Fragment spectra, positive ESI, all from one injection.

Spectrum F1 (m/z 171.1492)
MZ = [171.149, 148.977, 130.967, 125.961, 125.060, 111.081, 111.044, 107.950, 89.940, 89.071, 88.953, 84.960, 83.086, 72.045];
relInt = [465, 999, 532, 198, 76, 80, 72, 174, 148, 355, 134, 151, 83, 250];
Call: Ion formula probably C9H19N2O+. Some main peaks are unassigned, so the spectrum may be mixed. RT 1.0 min.

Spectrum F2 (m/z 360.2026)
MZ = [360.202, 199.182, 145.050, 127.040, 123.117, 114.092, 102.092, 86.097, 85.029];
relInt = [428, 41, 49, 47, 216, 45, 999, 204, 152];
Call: Ion C17H30NO7+, likely [M+H]+ of C17H29NO7; structure open. This scan alone may not settle the call. RT 1.0 min.
Peak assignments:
m/z 360.202 C17H30NO7+ (precursor)
m/z 145.050 C6H9O4+
m/z 127.040 C6H7O3+
m/z 123.117 C9H15+
m/z 114.092 C6H12NO+
m/z 102.092 C5H12NO+
m/z 86.097 C5H12N+
m/z 85.029 C4H5O2+
Ranked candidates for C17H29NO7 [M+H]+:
0.11 CC1(C)CC(OC(=O)CC(CC(=O)O)C(=O)O)CC(C)(C)N1CCO (in silico)
0.89 other

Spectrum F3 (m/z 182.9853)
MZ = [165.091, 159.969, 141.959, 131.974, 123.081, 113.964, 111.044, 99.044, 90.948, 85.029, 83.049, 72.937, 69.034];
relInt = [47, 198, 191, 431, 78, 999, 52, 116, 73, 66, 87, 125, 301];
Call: Reads as inorganic or metal-containing ion. RT 1.0 min.

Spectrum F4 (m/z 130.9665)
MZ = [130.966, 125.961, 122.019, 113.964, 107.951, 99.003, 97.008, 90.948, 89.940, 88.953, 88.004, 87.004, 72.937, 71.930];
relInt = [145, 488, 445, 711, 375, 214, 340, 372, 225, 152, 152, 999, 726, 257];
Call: Reads as iron adduct ion (FeC2H5NO2+). RT 1.0 min.

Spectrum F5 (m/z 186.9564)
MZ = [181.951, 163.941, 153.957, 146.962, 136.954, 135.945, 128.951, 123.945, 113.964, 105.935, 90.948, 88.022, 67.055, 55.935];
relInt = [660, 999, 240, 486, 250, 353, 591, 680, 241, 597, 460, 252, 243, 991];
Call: Reads as inorganic or metal-containing ion. RT 1.0 min.

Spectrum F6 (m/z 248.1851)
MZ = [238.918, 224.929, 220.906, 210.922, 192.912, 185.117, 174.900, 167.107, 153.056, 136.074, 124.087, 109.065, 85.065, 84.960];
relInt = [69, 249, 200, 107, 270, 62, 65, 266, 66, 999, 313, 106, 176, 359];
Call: Ion formula probably C12H26NO4+. RT 1.0 min.
Peak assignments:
m/z 185.117 C10H17O3+
m/z 167.107 C10H15O2+
m/z 109.065 C7H9O+
m/z 85.065 C5H9O+

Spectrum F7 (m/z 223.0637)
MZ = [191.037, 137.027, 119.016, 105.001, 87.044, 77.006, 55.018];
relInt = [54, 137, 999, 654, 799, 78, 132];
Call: [M+H]+ of C8H14O5S; best candidate, uncertain: methyl 3-(3-methoxy-3-oxopropyl)sulfinylpropanoate, COC(=O)CCS(=O)CCC(=O)OC. RT 1.0 min.
Peak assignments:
m/z 191.037 C7H11O4S+
m/z 137.027 C4H9O3S+
m/z 119.016 C4H7O2S+
m/z 105.001 C3H5O2S+
m/z 87.044 C4H7O2+
m/z 77.006 C2H5OS+
m/z 55.018 C3H3O+
Ranked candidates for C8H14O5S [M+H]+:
0.53 methyl 3-(3-methoxy-3-oxopropyl)sulfinylpropanoate, COC(=O)CCS(=O)CCC(=O)OC
0.47 other

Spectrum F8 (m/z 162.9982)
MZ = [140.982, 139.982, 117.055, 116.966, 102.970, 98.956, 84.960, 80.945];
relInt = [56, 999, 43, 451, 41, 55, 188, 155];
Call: Reads as inorganic or metal-containing ion. This scan alone may not settle the call. RT 1.1 min.

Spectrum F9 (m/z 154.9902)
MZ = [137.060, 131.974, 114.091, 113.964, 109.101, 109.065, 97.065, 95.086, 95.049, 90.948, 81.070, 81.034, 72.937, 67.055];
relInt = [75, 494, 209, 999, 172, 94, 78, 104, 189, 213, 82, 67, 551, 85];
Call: Reads as inorganic or metal-containing ion. RT 1.1 min.

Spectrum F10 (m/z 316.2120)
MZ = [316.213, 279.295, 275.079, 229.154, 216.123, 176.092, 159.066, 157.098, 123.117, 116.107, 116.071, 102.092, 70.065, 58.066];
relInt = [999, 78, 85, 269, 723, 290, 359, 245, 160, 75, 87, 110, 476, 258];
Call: Ion formula probably C16H30NO5+. RT 1.1 min.
Peak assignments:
m/z 316.213 C16H30NO5+ (precursor)
m/z 216.123 C10H18NO4+
m/z 176.092 C7H14NO4+
m/z 159.066 C7H11O4+
m/z 123.117 C9H15+
m/z 116.107 C6H14NO+
m/z 116.071 C5H10NO2+
m/z 102.092 C5H12NO+
m/z 70.065 C4H8N+
m/z 58.066 C3H8N+
Ranked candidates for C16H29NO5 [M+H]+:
0.38 COC(=O)CCC(=O)OCCN1C(C)(C)CC(O)CC1(C)C
0.16 C=C(CC(=O)OC)OOCCN1C(C)(C)CC(O)CC1(C)C
0.46 other

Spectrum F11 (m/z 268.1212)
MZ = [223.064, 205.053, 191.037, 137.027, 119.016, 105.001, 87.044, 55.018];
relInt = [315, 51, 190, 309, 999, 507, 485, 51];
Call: Ion C10H22NO5S+, likely [M+NH4]+ of C10H18O5S; structure open. RT 1.1 min.
Peak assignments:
m/z 223.064 C8H15O5S+
m/z 205.053 C8H13O4S+
m/z 191.037 C7H11O4S+
m/z 137.027 C4H9O3S+
m/z 119.016 C4H7O2S+
m/z 105.001 C3H5O2S+
m/z 87.044 C4H7O2+
m/z 55.018 C3H3O+

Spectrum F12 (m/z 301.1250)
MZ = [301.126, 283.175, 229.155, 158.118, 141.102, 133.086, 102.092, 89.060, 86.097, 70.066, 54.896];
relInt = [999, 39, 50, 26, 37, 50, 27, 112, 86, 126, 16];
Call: Small ions: 133.086 C6H13O3+, 89.060 C4H9O2+, 86.097 C5H12N+, 70.066 C4H8N+. Tentative formulas, best first: C9H21N2O9+, score 0.08. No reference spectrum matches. RT 1.1 min.

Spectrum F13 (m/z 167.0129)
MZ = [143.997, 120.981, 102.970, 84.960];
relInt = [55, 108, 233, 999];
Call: Reads as inorganic or metal-containing ion. RT 1.1 min.

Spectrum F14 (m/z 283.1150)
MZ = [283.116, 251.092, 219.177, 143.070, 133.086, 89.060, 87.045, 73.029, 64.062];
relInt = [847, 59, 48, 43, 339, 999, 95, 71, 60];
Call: Ion formula probably C12H20NaO6+. This scan alone may not settle the call. RT 1.1 min.
Peak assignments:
m/z 283.116 C12H20NaO6+ (precursor)
m/z 143.070 C7H11O3+
m/z 133.086 C6H13O3+
m/z 89.060 C4H9O2+
m/z 87.045 C4H7O2+
m/z 73.029 C3H5O2+

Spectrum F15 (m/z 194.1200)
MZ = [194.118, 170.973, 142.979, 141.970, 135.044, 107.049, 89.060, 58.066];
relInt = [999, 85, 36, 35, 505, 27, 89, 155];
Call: Ion C11H16NO2+, likely [M+H]+ of C11H15NO2; structure open. RT 1.2 min.
Peak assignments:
m/z 194.118 C11H16NO2+ (precursor)
m/z 135.044 C8H7O2+
m/z 107.049 C7H7O+
m/z 58.066 C3H8N+
Ranked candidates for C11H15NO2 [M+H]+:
0.20 Butyl 4-aminobenzoate, CCCCOC(=O)c1ccc(N)cc1
0.04 pentyl pyridine-4-carboxylate, CCCCCOC(=O)c1ccncc1
0.76 other

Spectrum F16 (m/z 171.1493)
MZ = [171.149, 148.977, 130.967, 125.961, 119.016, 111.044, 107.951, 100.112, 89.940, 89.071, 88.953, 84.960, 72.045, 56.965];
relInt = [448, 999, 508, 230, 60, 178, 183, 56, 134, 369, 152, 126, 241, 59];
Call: Ion formula probably C9H19N2O+. Some main peaks are unassigned, so the spectrum may be mixed. RT 1.2 min.

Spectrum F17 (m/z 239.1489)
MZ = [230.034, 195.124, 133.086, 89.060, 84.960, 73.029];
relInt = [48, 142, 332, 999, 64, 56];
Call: Likely pentaethylene glycol, OCCOCCOCCOCCOCCO (C10H22O6, [M+H]+). Likely class: Organooxygen compounds. RT 1.2 min.
Peak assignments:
m/z 195.124 C8H19O5+
m/z 133.086 C6H13O3+ from *CCOCCOCCO
m/z 89.060 C4H9O2+ from *CCOCCO
m/z 73.029 C3H5O2+
Ranked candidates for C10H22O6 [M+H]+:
0.86 pentaethylene glycol, OCCOCCOCCOCCOCCO
0.14 other

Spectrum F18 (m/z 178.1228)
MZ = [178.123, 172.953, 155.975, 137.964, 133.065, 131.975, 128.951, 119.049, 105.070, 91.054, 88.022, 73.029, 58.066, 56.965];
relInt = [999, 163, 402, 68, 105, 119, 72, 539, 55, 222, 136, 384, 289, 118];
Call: Ion formula probably C11H16NO+. RT 1.2 min.

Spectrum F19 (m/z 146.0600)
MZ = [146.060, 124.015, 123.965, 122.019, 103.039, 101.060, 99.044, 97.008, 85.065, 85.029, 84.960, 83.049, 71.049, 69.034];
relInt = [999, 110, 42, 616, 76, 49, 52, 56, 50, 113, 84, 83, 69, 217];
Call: Ion formula probably C9H8NO+. This scan alone may not settle the call. RT 1.2 min.

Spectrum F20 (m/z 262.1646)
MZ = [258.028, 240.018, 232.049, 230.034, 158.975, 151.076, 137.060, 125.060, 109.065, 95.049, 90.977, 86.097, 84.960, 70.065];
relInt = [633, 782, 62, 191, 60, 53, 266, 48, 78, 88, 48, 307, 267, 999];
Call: Ion formula probably C12H24NO5+. Some main peaks are unassigned, so the spectrum may be mixed. RT 1.2 min.

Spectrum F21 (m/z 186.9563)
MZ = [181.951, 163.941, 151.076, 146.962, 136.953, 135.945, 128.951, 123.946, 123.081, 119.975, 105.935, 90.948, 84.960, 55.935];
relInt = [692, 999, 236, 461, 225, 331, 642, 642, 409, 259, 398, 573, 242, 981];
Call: Reads as inorganic or metal-containing ion. RT 1.2 min.

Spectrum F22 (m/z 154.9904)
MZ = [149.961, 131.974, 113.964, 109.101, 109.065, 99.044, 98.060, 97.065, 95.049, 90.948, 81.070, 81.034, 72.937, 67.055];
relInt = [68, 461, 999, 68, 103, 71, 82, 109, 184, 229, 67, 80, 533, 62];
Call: Reads as inorganic or metal-containing ion. RT 1.3 min.

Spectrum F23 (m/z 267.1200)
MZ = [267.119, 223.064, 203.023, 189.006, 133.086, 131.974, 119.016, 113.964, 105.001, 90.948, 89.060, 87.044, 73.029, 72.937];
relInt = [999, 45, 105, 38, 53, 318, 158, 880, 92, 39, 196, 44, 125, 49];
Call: Small ions: 133.086 C6H13O3+, 89.060 C4H9O2+, 73.029 C3H5O2+. No confident formula. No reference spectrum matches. RT 1.3 min.

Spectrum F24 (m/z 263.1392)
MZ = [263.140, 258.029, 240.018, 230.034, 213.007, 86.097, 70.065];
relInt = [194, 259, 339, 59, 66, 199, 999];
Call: Tentatively Prolylyphenylalanine, O=C(O)C(Cc1ccccc1)NC(=O)C1CCCN1 or a related isomer (C14H18N2O3, [M+H]+). RT 1.3 min.
Peak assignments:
m/z 263.140 C14H19N2O3+ (precursor)
m/z 86.097 C5H12N+
m/z 70.065 C4H8N+
Ranked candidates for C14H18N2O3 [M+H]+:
0.62 Prolylyphenylalanine, O=C(O)C(Cc1ccccc1)NC(=O)C1CCCN1
0.38 other

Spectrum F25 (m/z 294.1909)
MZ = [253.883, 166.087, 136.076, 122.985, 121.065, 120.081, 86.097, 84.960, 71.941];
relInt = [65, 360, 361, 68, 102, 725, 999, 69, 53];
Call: Ion formula probably C13H28NO6+. Another ion of the same compound would help confirm this. RT 1.3 min.
Peak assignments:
m/z 136.076 C8H10NO+
m/z 121.065 C8H9O+
m/z 120.081 C8H10N+
m/z 86.097 C5H12N+

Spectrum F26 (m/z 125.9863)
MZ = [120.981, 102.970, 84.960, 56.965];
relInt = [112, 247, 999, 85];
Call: Reads as calcium adduct ion (CaC3H4NO2+). RT 1.3 min.

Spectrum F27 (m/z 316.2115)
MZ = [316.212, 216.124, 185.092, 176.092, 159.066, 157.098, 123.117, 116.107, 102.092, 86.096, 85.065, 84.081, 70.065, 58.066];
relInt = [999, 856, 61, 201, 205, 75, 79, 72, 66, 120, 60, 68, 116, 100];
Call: [M+H]+ of C16H29NO5; best candidate, uncertain: COC(=O)CCC(=O)OCCN1C(C)(C)CC(O)CC1(C)C. RT 1.3 min.
Peak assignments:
m/z 316.212 C16H30NO5+ (precursor)
m/z 216.124 C10H18NO4+
m/z 176.092 C7H14NO4+
m/z 159.066 C7H11O4+
m/z 123.117 C9H15+
m/z 116.107 C6H14NO+
m/z 102.092 C5H12NO+
m/z 86.096 C5H12N+
m/z 85.065 C5H9O+
m/z 84.081 C5H10N+
m/z 70.065 C4H8N+
m/z 58.066 C3H8N+
Ranked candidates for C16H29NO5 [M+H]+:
0.62 COC(=O)CCC(=O)OCCN1C(C)(C)CC(O)CC1(C)C
0.06 C=C(CC(=O)OC)OOCCN1C(C)(C)CC(O)CC1(C)C
0.03 COC(=O)CCC(=O)OCCN1C(C)(C)CCC(O)C1(C)C
0.29 other

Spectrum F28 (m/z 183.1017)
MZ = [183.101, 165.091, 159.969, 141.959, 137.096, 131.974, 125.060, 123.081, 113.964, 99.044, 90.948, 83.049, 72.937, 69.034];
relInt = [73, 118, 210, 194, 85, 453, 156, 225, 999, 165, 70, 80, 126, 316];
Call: Ion C10H15O3+, likely [M+H]+ of C10H14O3; structure open. Some main peaks are unassigned, so the spectrum may be mixed. RT 1.3 min.

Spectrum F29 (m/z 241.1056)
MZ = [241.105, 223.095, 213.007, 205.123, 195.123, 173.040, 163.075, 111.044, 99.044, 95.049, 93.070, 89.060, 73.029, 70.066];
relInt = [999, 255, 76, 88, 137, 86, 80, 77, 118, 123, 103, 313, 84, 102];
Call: Losses from the precursor: H2O to 223.095. Small ions: 111.044 C6H7O2+, 95.049 C6H7O+, 93.070 C7H9+, 89.060 C4H9O2+, 73.029 C3H5O2+, 70.066 C4H8N+. No confident formula. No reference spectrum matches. RT 1.3 min.

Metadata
Source given for the study: environmental samples
Instrument: Q Exactive
Preparation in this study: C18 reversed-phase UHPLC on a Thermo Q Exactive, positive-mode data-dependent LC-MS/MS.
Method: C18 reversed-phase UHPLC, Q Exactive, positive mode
Study: EMP 500 Metabolomics
Keywords: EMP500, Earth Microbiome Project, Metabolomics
